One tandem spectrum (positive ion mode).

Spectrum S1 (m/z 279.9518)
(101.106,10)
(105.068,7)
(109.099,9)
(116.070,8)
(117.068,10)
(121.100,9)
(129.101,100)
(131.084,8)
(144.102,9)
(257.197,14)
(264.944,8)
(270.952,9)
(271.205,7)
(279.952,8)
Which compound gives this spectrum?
No formula scored well. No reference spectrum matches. RT = 4.2 min

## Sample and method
Source: Xenorhabdus
MS platform: impact
Preparation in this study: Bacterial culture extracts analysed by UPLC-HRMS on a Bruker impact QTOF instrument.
Title: Xenorhabdus Photorhabdus GoetheUni
Keywords: Xenorhabdus, Photorhabus
